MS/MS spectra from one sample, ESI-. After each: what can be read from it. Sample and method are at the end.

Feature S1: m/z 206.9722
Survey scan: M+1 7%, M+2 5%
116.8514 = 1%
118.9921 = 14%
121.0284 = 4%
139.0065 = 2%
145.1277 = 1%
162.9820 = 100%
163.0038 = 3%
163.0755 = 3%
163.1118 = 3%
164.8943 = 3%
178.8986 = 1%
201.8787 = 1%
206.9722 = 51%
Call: Likely inorganic or metal-containing ion. Elutes at 276 s. Collision energy 25.

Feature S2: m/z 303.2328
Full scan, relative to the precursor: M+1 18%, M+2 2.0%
149.0956 = 1%
205.1946 = 2%
259.2435 = 10% C19H31- (loss of CO2)
285.2215 = 1% C20H29O- (loss of H2O)
292.3535 = 1%
301.2119 = 3%
303.2326 = 100% C20H31O2- precursor
Call: Ion C20H31O2-, likely [M-H]- of C20H32O2; structure open. A better scan would help confirm this. Elutes at 276 s. Collision energy 25.

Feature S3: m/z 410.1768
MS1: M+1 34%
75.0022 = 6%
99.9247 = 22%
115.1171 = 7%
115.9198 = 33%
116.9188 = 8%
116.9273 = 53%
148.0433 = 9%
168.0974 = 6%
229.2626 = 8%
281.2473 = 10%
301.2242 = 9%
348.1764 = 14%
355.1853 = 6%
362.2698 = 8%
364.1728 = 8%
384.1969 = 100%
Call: Reads as iron adduct ion (FeC17H37NO4Cl-). Elutes at 278 s. Collision energy 25.

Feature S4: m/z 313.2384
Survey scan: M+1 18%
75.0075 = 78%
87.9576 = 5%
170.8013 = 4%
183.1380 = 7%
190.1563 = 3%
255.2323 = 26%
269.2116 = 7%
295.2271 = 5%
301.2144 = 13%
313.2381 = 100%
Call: Ion C18H33O4-, likely [M-H]- of C18H34O4; structure open. Elutes at 278 s. Collision energy 25.

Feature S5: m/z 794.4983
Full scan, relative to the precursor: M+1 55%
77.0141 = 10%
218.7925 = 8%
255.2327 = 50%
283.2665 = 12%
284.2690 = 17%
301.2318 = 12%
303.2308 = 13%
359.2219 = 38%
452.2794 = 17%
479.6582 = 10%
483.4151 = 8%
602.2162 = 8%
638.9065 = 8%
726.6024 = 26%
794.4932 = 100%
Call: Best ion formula, uncertain: C43H73NO10P-. A better scan would help confirm this. Elutes at 278 s. Collision energy 25.

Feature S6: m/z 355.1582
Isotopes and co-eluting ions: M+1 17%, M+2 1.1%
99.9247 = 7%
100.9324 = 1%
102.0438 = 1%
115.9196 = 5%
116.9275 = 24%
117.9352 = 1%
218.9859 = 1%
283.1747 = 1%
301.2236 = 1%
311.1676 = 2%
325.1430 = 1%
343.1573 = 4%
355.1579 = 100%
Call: Reads as iron adduct ion (FeC17H31O4-). Elutes at 279 s. Collision energy 25.

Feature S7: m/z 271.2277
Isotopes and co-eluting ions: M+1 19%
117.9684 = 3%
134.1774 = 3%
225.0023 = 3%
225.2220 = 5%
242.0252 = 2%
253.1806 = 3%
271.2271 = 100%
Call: Best ion formula, uncertain: C16H31O3-. Elutes at 280 s. Collision energy 25.

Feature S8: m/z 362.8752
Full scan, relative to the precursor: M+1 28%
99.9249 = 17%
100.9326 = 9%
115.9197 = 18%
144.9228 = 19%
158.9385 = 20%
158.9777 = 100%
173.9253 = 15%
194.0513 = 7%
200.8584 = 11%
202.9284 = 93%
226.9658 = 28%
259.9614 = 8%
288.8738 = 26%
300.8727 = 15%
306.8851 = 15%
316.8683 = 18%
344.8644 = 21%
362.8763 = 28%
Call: Likely inorganic or metal-containing ion. Elutes at 280 s. Collision energy 25.

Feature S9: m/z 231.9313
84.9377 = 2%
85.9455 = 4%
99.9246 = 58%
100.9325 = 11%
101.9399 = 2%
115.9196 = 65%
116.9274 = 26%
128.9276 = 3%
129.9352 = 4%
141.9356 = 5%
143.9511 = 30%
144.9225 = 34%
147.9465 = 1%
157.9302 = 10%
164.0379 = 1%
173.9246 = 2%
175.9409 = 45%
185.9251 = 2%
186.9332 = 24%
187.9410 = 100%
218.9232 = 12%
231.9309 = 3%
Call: Likely inorganic or metal-containing ion. Elutes at 282 s. Collision energy 25.

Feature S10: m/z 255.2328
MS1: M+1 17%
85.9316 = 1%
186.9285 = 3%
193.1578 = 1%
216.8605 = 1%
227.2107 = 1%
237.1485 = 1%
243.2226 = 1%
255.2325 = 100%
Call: Likely inorganic or metal-containing ion. A better scan would help confirm this. Elutes at 282 s. Collision energy 25.

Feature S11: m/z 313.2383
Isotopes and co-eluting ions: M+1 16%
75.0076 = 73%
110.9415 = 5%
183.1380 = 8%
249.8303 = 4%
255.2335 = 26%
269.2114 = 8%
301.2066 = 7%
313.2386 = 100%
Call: Ion C18H33O4-, likely [M-H]- of C18H34O4; structure open. Elutes at 285 s. Collision energy 25.

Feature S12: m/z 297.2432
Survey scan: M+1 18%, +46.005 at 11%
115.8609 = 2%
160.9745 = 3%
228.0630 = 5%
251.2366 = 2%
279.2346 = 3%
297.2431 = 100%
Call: Best ion formula, uncertain: C18H33O3-. A better scan would help confirm this. Elutes at 285 s. Collision energy 25.

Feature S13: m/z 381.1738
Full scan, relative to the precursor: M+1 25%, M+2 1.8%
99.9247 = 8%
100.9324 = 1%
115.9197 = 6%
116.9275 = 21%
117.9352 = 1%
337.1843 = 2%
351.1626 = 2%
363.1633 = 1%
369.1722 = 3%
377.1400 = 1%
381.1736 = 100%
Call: Neutral losses: CH2O to 351.1626, CO2 to 337.1843. Elutes at 286 s. Collision energy 25.

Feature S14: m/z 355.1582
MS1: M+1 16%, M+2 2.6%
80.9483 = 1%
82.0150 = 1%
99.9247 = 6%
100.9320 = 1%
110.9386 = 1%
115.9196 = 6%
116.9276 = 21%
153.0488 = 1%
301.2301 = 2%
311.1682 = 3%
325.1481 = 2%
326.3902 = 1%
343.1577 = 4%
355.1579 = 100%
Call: Reads as iron adduct ion (FeC17H31O4-). Elutes at 286 s. Collision energy 25.

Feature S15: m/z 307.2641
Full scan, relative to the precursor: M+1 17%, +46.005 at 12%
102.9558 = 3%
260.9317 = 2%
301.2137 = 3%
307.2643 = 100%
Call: Best ion formula, uncertain: C20H35O2-. A better scan would help confirm this. Elutes at 288 s. Collision energy 25.

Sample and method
Species: Mus musculus
Mass spectrometer: Thermo Q Exactive Plus Orbitrap
This injection: treatment: 24 h fasting, no NAC; method: negative mode, reversed phase C18; material: liver; genotype: wild type; chromatography: Reversed phase; ACQUITY UPLC CSH C18 (100 x 2.1mm,1.7um)
Data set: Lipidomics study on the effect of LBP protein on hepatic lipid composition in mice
